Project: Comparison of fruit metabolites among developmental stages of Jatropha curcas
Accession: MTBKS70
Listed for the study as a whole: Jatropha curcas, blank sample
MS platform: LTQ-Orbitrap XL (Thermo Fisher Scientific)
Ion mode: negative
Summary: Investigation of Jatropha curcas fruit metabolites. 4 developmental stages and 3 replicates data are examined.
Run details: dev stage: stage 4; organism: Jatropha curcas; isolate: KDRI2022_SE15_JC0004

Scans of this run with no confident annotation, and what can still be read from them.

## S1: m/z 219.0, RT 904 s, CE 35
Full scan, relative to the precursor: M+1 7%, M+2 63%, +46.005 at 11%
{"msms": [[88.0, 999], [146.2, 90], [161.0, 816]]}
Best ion formula, uncertain: C8H5Cl2O3-. This scan alone may not settle the call.

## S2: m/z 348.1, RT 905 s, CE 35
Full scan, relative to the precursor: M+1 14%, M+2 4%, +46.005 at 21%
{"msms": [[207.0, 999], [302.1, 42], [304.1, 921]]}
Tentatively Ampicillin, CC1(C)SC2C(NC(=O)C(N)c3ccccc3)C(=O)N2C1C(=O)O or a related isomer (C16H19N3O4S, [M-H]-). This scan alone may not settle the call. Estimated probability 0.54.
Ranked candidates for C16H19N3O4S [M-H]-: Ampicillin, CC1(C)SC2C(NC(=O)C(N)c3ccccc3)C(=O)N2C1C(=O)O 0.54; Penicillin T, CC1(C)SC2C(NC(=O)Cc3ccc(N)cc3)C(=O)N2C1C(=O)O 0.03; other 0.43

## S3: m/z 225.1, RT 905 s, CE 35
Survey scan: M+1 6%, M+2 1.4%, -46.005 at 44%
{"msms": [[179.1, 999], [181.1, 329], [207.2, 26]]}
Best ion formula, uncertain: C7H13O8-. Another ion of the same compound would help confirm this.

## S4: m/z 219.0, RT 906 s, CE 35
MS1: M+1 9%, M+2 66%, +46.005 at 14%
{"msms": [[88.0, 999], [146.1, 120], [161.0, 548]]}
Best ion formula, uncertain: C8H5Cl2O3-. This scan alone may not settle the call.

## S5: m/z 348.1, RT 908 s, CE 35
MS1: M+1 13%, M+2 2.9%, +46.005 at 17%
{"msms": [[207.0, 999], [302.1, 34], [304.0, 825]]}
Best ion formula, uncertain: C16H18N3O4S-. This scan alone may not settle the call.

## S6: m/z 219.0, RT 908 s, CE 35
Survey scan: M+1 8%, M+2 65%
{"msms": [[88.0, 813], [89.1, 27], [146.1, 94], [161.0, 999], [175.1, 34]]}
Best ion formula, uncertain: C8H5Cl2O3-. This scan alone may not settle the call.

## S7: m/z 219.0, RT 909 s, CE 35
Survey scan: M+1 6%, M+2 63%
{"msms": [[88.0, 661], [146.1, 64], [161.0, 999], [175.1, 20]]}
Ion formula C8H5Cl2O3-; adduct and structure open. This scan alone may not settle the call.

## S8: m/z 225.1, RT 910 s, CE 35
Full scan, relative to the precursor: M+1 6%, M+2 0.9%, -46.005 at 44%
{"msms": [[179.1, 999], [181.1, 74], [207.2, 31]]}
Best ion formula, uncertain: C7H13O8-. Another ion of the same compound would help confirm this.
